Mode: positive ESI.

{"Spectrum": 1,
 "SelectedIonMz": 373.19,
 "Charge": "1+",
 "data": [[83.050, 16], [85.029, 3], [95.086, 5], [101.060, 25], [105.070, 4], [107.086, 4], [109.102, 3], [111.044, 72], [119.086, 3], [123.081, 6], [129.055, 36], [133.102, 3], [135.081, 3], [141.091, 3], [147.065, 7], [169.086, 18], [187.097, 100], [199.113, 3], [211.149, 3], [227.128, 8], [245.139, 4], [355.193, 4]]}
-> Possibly a dimer of the ion at 187.097. Low-mass fragments fit 169.086 C9H13O3+, 147.065 C6H11O4+, 129.055 C6H9O3+, 123.081 C8H11O+, 111.044 C6H7O2+, 101.060 C5H9O2+, 95.086 C7H11+, 83.050 C5H7O+. Eluted at 8.2 min.

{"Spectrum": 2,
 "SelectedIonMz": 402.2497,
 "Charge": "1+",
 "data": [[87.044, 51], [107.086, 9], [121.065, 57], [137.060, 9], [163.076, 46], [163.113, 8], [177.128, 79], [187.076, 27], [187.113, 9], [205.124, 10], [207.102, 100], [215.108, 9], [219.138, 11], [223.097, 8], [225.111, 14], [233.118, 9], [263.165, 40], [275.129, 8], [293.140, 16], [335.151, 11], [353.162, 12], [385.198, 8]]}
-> Low-mass fragments fit 137.060 C8H9O2+, 121.065 C8H9O+, 107.086 C8H11+, 87.044 C4H7O2+. Eluted at 8.2 min.

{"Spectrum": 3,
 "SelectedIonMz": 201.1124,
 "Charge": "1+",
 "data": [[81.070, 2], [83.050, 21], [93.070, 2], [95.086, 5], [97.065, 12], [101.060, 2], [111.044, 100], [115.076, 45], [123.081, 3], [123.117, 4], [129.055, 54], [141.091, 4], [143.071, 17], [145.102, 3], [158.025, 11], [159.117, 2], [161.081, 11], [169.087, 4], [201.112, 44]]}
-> Low-mass fragments fit 161.081 C7H13O4+, 143.071 C7H11O3+, 129.055 C6H9O3+, 115.076 C6H11O2+, 111.044 C6H7O2+, 97.065 C6H9O+, 95.086 C7H11+, 83.050 C5H7O+. Eluted at 8.1 min.

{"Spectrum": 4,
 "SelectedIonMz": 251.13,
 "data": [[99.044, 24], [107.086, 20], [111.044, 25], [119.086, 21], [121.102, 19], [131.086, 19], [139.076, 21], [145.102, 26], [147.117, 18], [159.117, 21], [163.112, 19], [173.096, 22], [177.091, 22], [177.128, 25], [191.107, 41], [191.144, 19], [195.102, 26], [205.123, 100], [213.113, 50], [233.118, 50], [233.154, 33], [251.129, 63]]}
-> Low-mass fragments fit 163.112 C11H15O+, 159.117 C12H15+, 147.117 C11H15+, 145.102 C11H13+, 139.076 C8H11O2+, 131.086 C10H11+, 121.102 C9H13+, 119.086 C9H11+, 107.086 C8H11+, 99.044 C5H7O2+. Eluted at 8.1 min.

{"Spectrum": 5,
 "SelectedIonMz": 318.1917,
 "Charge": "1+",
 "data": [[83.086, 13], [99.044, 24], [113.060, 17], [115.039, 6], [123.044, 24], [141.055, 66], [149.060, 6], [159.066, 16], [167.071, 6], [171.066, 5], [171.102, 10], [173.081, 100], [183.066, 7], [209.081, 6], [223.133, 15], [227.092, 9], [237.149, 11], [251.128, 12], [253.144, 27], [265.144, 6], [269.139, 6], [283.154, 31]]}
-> Low-mass fragments fit 173.081 C8H13O4+, 171.102 C9H15O3+, 171.066 C8H11O4+, 159.066 C7H11O4+, 141.055 C7H9O3+, 115.039 C5H7O3+, 113.060 C6H9O2+, 99.044 C5H7O2+, 83.086 C6H11+. Eluted at 8.2 min.

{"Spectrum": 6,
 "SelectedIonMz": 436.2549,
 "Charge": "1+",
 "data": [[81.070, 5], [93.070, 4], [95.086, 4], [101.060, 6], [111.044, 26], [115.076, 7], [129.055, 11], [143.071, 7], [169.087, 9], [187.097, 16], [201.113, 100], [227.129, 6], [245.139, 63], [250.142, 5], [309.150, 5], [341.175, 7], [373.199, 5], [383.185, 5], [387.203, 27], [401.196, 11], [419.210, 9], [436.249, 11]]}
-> Low-mass fragments fit 169.087 C9H13O3+, 143.071 C7H11O3+, 129.055 C6H9O3+, 115.076 C6H11O2+, 111.044 C6H7O2+, 101.060 C5H9O2+. Eluted at 8.1 min.

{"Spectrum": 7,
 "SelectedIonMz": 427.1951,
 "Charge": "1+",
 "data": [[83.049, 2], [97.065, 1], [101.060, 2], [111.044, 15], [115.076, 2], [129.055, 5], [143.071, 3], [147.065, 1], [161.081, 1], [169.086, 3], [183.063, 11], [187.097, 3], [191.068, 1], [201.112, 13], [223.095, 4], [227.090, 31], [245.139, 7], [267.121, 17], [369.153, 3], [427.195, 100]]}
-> Low-mass fragments fit 143.071 C7H11O3+, 129.055 C6H9O3+, 115.076 C6H11O2+, 111.044 C6H7O2+, 101.060 C5H9O2+, 83.049 C5H7O+. Eluted at 8.2 min.

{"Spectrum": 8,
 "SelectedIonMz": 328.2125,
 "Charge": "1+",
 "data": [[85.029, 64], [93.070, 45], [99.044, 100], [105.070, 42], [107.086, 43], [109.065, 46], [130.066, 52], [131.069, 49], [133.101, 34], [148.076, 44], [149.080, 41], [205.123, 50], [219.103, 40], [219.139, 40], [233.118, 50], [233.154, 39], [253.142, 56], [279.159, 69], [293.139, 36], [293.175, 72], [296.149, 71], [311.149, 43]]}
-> Low-mass fragments fit 133.101 C10H13+, 109.065 C7H9O+, 107.086 C8H11+, 105.070 C8H9+, 99.044 C5H7O2+, 93.070 C7H9+, 85.029 C4H5O2+. Eluted at 8.2 min.

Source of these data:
Source given for the study: environmental samples
Instrument: Q Exactive
Sample: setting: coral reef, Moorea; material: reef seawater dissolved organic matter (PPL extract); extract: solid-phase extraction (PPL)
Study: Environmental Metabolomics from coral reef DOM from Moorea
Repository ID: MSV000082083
